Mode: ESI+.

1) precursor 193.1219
91.0541 | 44 = C7H7+
93.0698 | 22 = C7H9+
105.0698 | 41 = C8H9+ loss of C4H8O2
107.0854 | 13 = C8H11+ loss of C4H6O2
119.0854 | 27 = C9H11+ loss of C3H6O2
131.0855 | 14 = C10H11+ loss of C2H6O2
133.1010 | 100 = C10H13+ loss of C2H4O2
135.0439 | 13 = C8H7O2+ loss of C4H10
135.1166 | 13 = C10H15+ loss of C2H2O2
137.0598 | 18 = C8H9O2+ loss of C4H8
147.1167 | 60 = C11H15+ loss of CH2O2
157.1012 | 17 = C12H13+ loss of 2 H2O
175.1115 | 40 = C12H15O+ loss of H2O
193.1220 | 38 = C12H17O2+ (precursor)
Call: [M+H-H2O]+ of C12H18O3; probably Jasmonic acid, CCC=CCC1C(=O)CCC1CC(=O)O or a near isomer. It comes off at 3.2 min.
Candidates for C12H18O3 [M+H-H2O]+, with the chance of each: Jasmonic acid, CCC=CCC1C(=O)CCC1CC(=O)O (45%); not listed (55%)

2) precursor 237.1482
61.0400 | 100
81.0699 | 30 = C6H9+
93.0698 | 36 = C7H9+
95.0854 | 33 = C7H11+
107.0854 | 32 = C8H11+
117.0697 | 28 = C9H9+
131.0854 | 29 = C10H11+
135.0803 | 27 = C9H11O+
159.1167 | 43 = C12H15+ loss of C2H6O3
173.1324 | 53 = C13H17+ loss of CH2O2 + H2O
191.1425 | 30 = C13H19O+ loss of CH2O2
201.1271 | 40 = C14H17O+ loss of 2 H2O
219.1376 | 49 = C14H19O2+ loss of H2O
237.1473 | 40 = C14H21O3+ (precursor)
Call: Ion formula C14H21O3+; adduct and structure open. It comes off at 3.2 min.

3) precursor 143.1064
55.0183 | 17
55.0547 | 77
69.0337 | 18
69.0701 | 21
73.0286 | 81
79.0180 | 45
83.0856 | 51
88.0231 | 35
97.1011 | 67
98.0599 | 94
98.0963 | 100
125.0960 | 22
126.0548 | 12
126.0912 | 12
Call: Losses from the precursor: H2O to 125.0960, CH2O2 to 97.1011, C2H4O2 to 83.0856. By mass alone: 125.0960 C8H13O+, 98.0963 C6H12N+, 98.0599 C5H8NO+, 97.1011 C7H13+, 83.0856 C6H11+, 73.0286 C3H5O2+, 69.0701 C5H9+, 69.0337 C4H5O+, 55.0547 C4H7+, 55.0183 C3H3O+. Formula: undetermined. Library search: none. It comes off at 3.2 min.

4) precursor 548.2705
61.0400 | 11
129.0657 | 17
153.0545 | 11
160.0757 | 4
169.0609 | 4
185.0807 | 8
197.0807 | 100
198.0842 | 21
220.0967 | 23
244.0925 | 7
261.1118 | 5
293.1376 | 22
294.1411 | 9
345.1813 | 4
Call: By mass alone: 153.0545 C8H9O3+, 129.0657 C5H9N2O2+. Candidate ion formulas, none certain: C26H38N5O8+ (100% of fragment height). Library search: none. It comes off at 3.3 min.

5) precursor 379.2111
69.0701 | 29 = C5H9+
97.0647 | 18 = C6H9O+
107.0855 | 19 = C8H11+
109.1011 | 100 = C8H13+
121.0647 | 24 = C8H9O+
123.1167 | 27 = C9H15+
127.1117 | 29 = C8H15O+
151.1116 | 26 = C10H15O+
169.1222 | 65 = C10H17O2+
187.1327 | 31 = C10H19O3+
267.1738 | 52 = C19H23O+
285.1838 | 20 = C19H25O2+ loss of C2H6O4
331.1900 | 21 = C20H27O4+ loss of CH4O2
379.2119 | 63 = C21H31O6+ (precursor)
Call: C21H31O6+; most likely C21H30O6 as [M+H]+. No structure assigned. It comes off at 3.3 min.

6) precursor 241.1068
81.0700 | 32 = C6H9+
95.0855 | 43 = C7H11+
107.0855 | 29 = C8H11+
131.0854 | 29 = C10H11+
135.0804 | 100 = C9H11O+
149.0960 | 29 = C10H13O+ loss of C2H4O4
177.0910 | 78 = C11H13O2+ loss of CH2O2 + H2O
187.1478 | 27
195.1013 | 41 = C11H15O3+ loss of CH2O2
205.0857 | 27 = C12H13O3+ loss of 2 H2O
205.1225 | 26
205.1585 | 32
223.0963 | 36 = C12H15O4+ loss of H2O
223.1692 | 56
Call: C12H17O5+; most likely C12H16O5 as [M+H]+. No structure assigned. It comes off at 3.3 min.

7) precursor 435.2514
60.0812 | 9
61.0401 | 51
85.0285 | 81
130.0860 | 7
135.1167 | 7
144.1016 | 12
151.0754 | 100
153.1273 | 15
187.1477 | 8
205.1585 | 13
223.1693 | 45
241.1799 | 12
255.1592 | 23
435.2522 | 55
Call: Candidate ion formulas, none certain: C20H39N2O6S+ (100% of fragment height). If right, neutral C20H38N2O6S, [M+H]+. Assuming C20H39N2O6S+: main product ions: 255.1592 C14H23O4+, 241.1799 C14H25O3+, 223.1693 C14H23O2+, 205.1585 C14H21O+, 187.1477 C14H19+, 153.1273 C10H17O+, 151.0754 C9H11O2+, 144.1016 C7H14NO2+, 135.1167 C10H15+, 130.0860 C6H12NO2+, 85.0285 C4H5O2+, 60.0812 C3H10N+. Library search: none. It comes off at 3.3 min.

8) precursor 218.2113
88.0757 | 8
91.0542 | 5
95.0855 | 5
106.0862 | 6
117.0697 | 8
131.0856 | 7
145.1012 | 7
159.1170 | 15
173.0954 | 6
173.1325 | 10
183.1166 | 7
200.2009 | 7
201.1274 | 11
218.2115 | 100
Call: Ion formula probably C12H28NO2+. It comes off at 3.3 min.

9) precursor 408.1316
93.0698 | 17 = C7H9+
133.1010 | 19 = C10H13+
135.1165 | 24 = C10H15+
149.1324 | 21 = C11H17+
151.1116 | 31 = C10H15O+
179.1067 | 17 = C11H15O2+
185.0806 | 18 = C9H13O4+
197.0807 | 82 = C10H13O4+
197.1169 | 18 = C11H17O3+
197.1539 | 19 = C12H21O2+
215.1252 | 24
231.0990 | 21
233.1149 | 100
293.1378 | 21
Call: Ion formula probably C16H26NO9S+. It comes off at 3.4 min.
Candidates for C16H22O9S [M+NH4]+, with the chance of each: COc1c(O)c(C)c(CC=C(C)CCC(=O)O)c(OS(=O)(=O)O)c1OC (11%); not listed (89%)

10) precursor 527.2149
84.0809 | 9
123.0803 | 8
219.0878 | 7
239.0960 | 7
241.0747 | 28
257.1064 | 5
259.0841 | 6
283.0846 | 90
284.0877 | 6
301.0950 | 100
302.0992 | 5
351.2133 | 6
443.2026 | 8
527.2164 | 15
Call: By mass alone: 123.0803 C8H11O+, 84.0809 C5H10N+. Formula: undetermined. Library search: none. It comes off at 3.4 min.

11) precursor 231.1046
79.0544 | 16 = C6H7+
81.0700 | 8 = C6H9+
91.0542 | 9 = C7H7+
93.0698 | 58 = C7H9+
95.0854 | 10 = C7H11+
105.0698 | 6 = C8H9+
107.0855 | 16 = C8H11+
121.1011 | 61 = C9H13+
131.0854 | 23 = C10H11+
135.1167 | 19 = C10H15+ loss of CH4O3S
149.0960 | 100 = C10H13O+ loss of CH6O2S
153.1274 | 11 = C10H17O+ loss of CH2O2S
167.1064 | 13 = C10H15O2+ loss of CH4OS
195.1380 | 6
Call: C11H19O3S+; most likely C11H18O3S as [M+H]+. No structure assigned. It comes off at 3.4 min.

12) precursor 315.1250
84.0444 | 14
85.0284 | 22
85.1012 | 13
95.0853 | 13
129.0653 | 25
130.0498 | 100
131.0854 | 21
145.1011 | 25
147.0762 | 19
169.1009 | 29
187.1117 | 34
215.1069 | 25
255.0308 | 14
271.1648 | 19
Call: By mass alone: 169.1009 C13H13+, 145.1011 C11H13+, 131.0854 C10H11+, 129.0653 C5H9N2O2+, 95.0853 C7H11+, 85.1012 C6H13+, 85.0284 C4H5O2+, 84.0444 C4H6NO+. Formula: undetermined. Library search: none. It comes off at 3.4 min.

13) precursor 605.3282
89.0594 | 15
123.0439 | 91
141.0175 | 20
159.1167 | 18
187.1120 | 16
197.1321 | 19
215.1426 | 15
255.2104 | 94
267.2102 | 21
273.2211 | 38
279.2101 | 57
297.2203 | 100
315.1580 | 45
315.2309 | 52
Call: By mass alone: 159.1167 C12H15+, 123.0439 C7H7O2+, 89.0594 C4H9O2+. Formula: undetermined. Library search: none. It comes off at 3.5 min.

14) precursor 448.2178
61.0400 | 76
81.0699 | 76 = C6H9+
93.0699 | 39 = C7H9+
119.0854 | 41 = C9H11+
133.1010 | 77 = C10H13+
135.1167 | 68 = C10H15+
159.1169 | 66 = C12H15+
173.1324 | 46 = C13H17+
177.1272 | 58 = C12H17O+
193.1221 | 61 = C12H17O2+
195.1377 | 100 = C12H19O2+
201.1273 | 45 = C14H17O+
219.1380 | 98 = C14H19O2+
237.1483 | 94 = C14H21O3+
Call: Ion formula probably C20H34NO10+. This ion alone may not settle the call. It comes off at 3.5 min.

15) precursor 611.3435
55.0548 | 4
83.0855 | 13 = C6H11+
124.0756 | 15 = C7H10NO+
126.0914 | 5 = C7H12NO+
166.0863 | 19 = C9H12NO2+
178.0870 | 5 = C10H12NO2+
180.1017 | 25 = C10H14NO2+
275.1737 | 4
345.1803 | 100 = C19H25N2O4+
346.1856 | 6
353.1324 | 5
470.2655 | 41 = C26H36N3O5+
486.2597 | 29 = C26H36N3O6+
611.3440 | 39 = C33H47N4O7+ (precursor)
Call: C33H47N4O7+; most likely C33H46N4O7 as [M+H]+. No structure assigned. Class: Tetrapyrroles and derivatives. It comes off at 3.5 min.
Candidates for C33H46N4O7 [M+H]+, with the chance of each: CCC1C(C=C2NC(Cc3[nH]c(CC4NC(=O)C(C(C)O)=C4C)c(C)c3CCC(=O)O)=C(CCC(=O)O)C2C)NC(=O)C1C (9%); CCC1C(CC2=NC(Cc3[nH]c(CC4NC(=O)C(CCO)=C4C)c(C)c3CCC(=O)O)C(CCC(=O)O)=C2C)NC(=O)C1C (in silico) (7%); CCC1=C(C)C(Cc2[nH]c(Cc3[nH]c(CC4NC(=O)C(C)C4CCO)c(C)c3CCC(=O)O)c(CCC(=O)O)c2C)NC1=O (in silico) (4%); not listed (80%)

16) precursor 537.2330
85.0283 | 47 = C4H5O2+
95.0856 | 14 = C7H11+
113.0231 | 19 = C5H5O3+
121.0648 | 16 = C8H9O+
131.0336 | 17 = C5H7O4+
137.0599 | 27 = C8H9O2+
141.0179 | 22 = C6H5O4+
163.1116 | 48 = C11H15O+
183.1132 | 17
236.1279 | 28
299.1279 | 20 = C18H19O4+
327.1225 | 32 = C19H19O5+
343.1902 | 64 = C21H27O4+
361.2007 | 100 = C21H29O5+
Call: Ion formula probably C27H37O11+. It comes off at 3.6 min.
Candidates for C27H36O11 [M+H]+, with the chance of each: Aldosterone 18-glucuronide, CC12CCC(=O)C=C1CCC1C2C2CC3(C(OC4OC(C(=O)O)C(O)C(O)C4O)O2)C(C(=O)CO)CCC13 (8%); CC12CCC(=O)C=C1CCC1C2C(=O)CC2(C)C1CCC2(O)C(=O)COC1OC(C(=O)O)C(O)C(O)C1O (in silico) (5%); not listed (87%)

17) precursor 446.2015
61.0400 | 12
133.1010 | 25 = C10H13+
137.0596 | 100 = C8H9O2+
147.1164 | 15 = C11H15+
154.0610 | 23
161.0592 | 11 = C10H9O2+
168.1017 | 22 = C9H14NO2+
180.1017 | 72 = C10H14NO2+
193.1223 | 35 = C12H17O2+
211.1326 | 12 = C12H19O3+
217.1221 | 17 = C14H17O2+
235.1323 | 58 = C14H19O3+
253.1426 | 43 = C14H21O4+
271.1287 | 14
Call: Ion formula probably C20H32NO10+. It comes off at 3.6 min.

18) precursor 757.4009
55.0547 | 3
83.0856 | 6 = C6H11+
126.0912 | 4
166.0863 | 16 = C9H12NO2+
180.1020 | 9 = C10H14NO2+
345.1805 | 100 = C19H25N2O4+
345.2203 | 4 = C25H29O+
346.1843 | 4
434.8858 | 4
470.2652 | 66 = C26H36N3O5+
471.2655 | 5
595.3490 | 41 = C33H47N4O6+
596.3506 | 5
757.4020 | 5 = C39H57N4O11+ (precursor)
Call: Ion formula probably C39H57N4O11+. It comes off at 3.7 min.

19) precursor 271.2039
81.0699 | 30 = C6H9+
84.0444 | 29
95.0855 | 34 = C7H11+
125.0960 | 26 = C8H13O+
130.0498 | 100
133.1009 | 25 = C10H13+
147.1168 | 32 = C11H15+
161.0960 | 42 = C11H13O+
171.1167 | 30 = C13H15+
189.1279 | 27 = C13H17O+ loss of C6H10
217.1228 | 29
235.1329 | 33
253.1947 | 74 = C19H25+ loss of H2O
271.2050 | 90 = C19H27O+ (precursor)
Call: Ion formula C19H27O+; adduct and structure open. It comes off at 3.7 min.
Candidates, with the chance of each: CC12CCC3C(=CC=C4CCCCC43C)C1CCC2=O as [M+H]+ (30%); CC12CCC3C(C(O)C=C4CCCCC43C)C1CCC2=O as [M+H-H2O]+ (11%); Dehydroepiandrosterone, CC12CCC3C(CC=C4CC(O)CCC43C)C1CCC2=O as [M+H-H2O]+ (8%); CC12CCC3C(CC(O)C4=CCCCC43C)C1CCC2=O as [M+H-H2O]+ (3%); not listed (48%)

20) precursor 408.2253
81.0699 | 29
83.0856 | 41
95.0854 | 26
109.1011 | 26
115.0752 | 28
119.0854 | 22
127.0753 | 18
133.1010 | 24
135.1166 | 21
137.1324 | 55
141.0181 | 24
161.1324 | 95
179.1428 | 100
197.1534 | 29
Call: By mass alone: 161.1324 C12H17+, 141.0181 C6H5O4+, 137.1324 C10H17+, 135.1166 C10H15+, 133.1010 C10H13+, 127.0753 C7H11O2+, 119.0854 C9H11+, 115.0752 C6H11O2+, 109.1011 C8H13+, 95.0854 C7H11+, 83.0856 C6H11+, 81.0699 C6H9+. Formula: undetermined. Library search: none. It comes off at 3.7 min.

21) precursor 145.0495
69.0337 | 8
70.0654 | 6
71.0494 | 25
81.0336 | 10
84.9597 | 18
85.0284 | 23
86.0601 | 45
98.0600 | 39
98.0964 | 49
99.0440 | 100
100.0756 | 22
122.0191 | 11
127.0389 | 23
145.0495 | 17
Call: Ion formula C6H9O4+; adduct and structure open. It comes off at 3.8 min.

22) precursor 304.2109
67.0544 | 30 = C5H7+
81.0700 | 41 = C6H9+
93.0699 | 40 = C7H9+
95.0855 | 40 = C7H11+
107.0855 | 29 = C8H11+
109.1010 | 27 = C8H13+
119.0854 | 28 = C9H11+
121.1011 | 34 = C9H13+
135.1167 | 24 = C10H15+
143.0886 | 87
147.1163 | 33 = C11H15+
180.1016 | 100
191.1064 | 30 = C12H15O2+
233.1536 | 26 = C15H21O2+ loss of H9NO3
Call: Ion formula probably C15H30NO5+. This ion alone may not settle the call. It comes off at 3.8 min.

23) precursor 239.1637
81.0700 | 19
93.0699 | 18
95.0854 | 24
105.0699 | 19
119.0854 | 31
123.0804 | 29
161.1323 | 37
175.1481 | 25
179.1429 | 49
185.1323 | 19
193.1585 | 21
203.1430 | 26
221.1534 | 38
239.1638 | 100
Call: Losses from the precursor: H2O to 221.1534, 2 H2O to 203.1430, C2H4O2 to 179.1429, CH2O2 + H2O to 175.1481. By mass alone: 161.1323 C12H17+, 123.0804 C8H11O+, 119.0854 C9H11+, 105.0699 C8H9+, 95.0854 C7H11+, 93.0699 C7H9+, 81.0700 C6H9+. Formula: undetermined. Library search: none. It comes off at 3.8 min.

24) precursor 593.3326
180.1018 | 2
271.1436 | 3
285.1589 | 7 = C17H21N2O2+
343.1650 | 41 = C19H23N2O4+
344.1725 | 100 = C19H24N2O4+•
345.1758 | 10
468.2486 | 10 = C26H34N3O5+
469.2555 | 7
593.3329 | 20 = C33H45N4O6+ (precursor)
Call: C33H45N4O6+; most likely C33H44N4O6 as [M+H]+. No structure assigned. Class: Tetrapyrroles and derivatives. It comes off at 3.9 min.
Candidates for C33H44N4O6 [M+H]+, with the chance of each: CCC1=C(C)C(Cc2[nH]c(C=C3N=C(CC4NC(=O)C(C)C4CC)C(C)=C3CCC(=O)O)c(CCC(=O)O)c2C)NC1=O (in silico) (16%); not listed (84%)

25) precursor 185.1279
84.9597 | 19
98.0599 | 8 = C5H8NO+ loss of C4H9NO
98.9864 | 4
100.0755 | 7 = C5H10NO+ loss of C4H7NO
102.9701 | 4
107.0854 | 4 = C8H11+ loss of CH6N2O2
116.9968 | 5
125.1072 | 24 = C7H13N2+ loss of C2H4O2
126.0550 | 5 = C6H8NO2+ loss of C3H9N
126.0912 | 100 = C7H12NO+ loss of C2H5NO
135.0074 | 8
143.1178 | 13 = C7H15N2O+ loss of C2H2O
163.0026 | 11
185.1285 | 19 = C9H17N2O2+ (precursor)
Call: C9H17N2O2+; most likely C9H16N2O2 as [M+H]+. No structure assigned. It comes off at 3.9 min.
Candidates for C9H16N2O2 [M+H]+, with the chance of each: N-[3-(2-oxopyrrolidin-1-yl)propyl]acetamide, CC(=O)NCCCN1CCCC1=O (46%); not listed (54%)

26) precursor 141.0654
56.9652 | 5
61.0400 | 16
68.0076 | 4
77.0129 | 12 = C4HN2+ loss of C2H8O2
86.0181 | 5
89.0183 | 30
95.0603 | 21 = C5H7N2+ loss of CH2O2
98.0236 | 100 = C4H4NO2+ loss of C2H5N
98.9864 | 5
107.0288 | 11
116.9970 | 8
124.0755 | 9
135.0075 | 12
141.0656 | 24 = C6H9N2O2+ (precursor)
Call: C6H9N2O2+; most likely C6H8N2O2 as [M+H]+. No structure assigned. It comes off at 3.9 min.

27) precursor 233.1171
81.0699 | 53 = C6H9+
107.0855 | 42 = C8H11+
109.1012 | 96 = C8H13+
131.0855 | 64 = C10H11+
133.1011 | 43 = C10H13+
145.1010 | 72 = C11H13+ loss of C3H4O3
149.0595 | 42 = C9H9O2+ loss of C5H8O
159.1168 | 50 = C12H15+ loss of C2H2O3
169.1012 | 48 = C13H13+ loss of CH2O2 + H2O
173.0958 | 77 = C12H13O+ loss of C2H4O2
187.1117 | 86 = C13H15O+ loss of CH2O2
187.1480 | 100
215.1066 | 94 = C14H15O2+ loss of H2O
233.1169 | 98 = C14H17O3+ (precursor)
Call: Ion formula C14H17O3+; adduct and structure open. It comes off at 4.0 min.

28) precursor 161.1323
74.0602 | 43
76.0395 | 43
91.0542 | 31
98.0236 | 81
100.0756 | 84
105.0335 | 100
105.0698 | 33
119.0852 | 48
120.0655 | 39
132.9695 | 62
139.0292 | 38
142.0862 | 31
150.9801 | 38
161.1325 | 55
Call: Ion formula probably C12H17+. A better scan would help confirm this. Much of the strong signal is not assigned to this ion. It comes off at 4.0 min.

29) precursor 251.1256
81.0700 | 6 = C6H9+
95.0856 | 6 = C7H11+
105.0699 | 6 = C8H9+
121.1012 | 6 = C9H13+
131.0855 | 6 = C10H11+
145.1013 | 10 = C11H13+
169.1009 | 8
173.0961 | 7 = C12H13O+ loss of H7NaO3
187.1121 | 9
205.1226 | 7
211.1077 | 12
215.1069 | 8
233.1530 | 6
251.1250 | 100 = C12H20NaO4+ (precursor)
Call: Ion formula C12H20NaO4+; adduct and structure open. This ion alone may not settle the call. It comes off at 4.0 min.

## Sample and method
Species: Homo sapiens
Acquired on: Q Exactive
Study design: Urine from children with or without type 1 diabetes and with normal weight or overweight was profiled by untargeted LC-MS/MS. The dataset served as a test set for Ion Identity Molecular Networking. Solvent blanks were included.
Clinical group: type 1 diabetes, overweight
Material: urine
Method: C18 RP-UHPLC, positive mode, Q Exactive
Dataset: IIN - Seed Urine Data
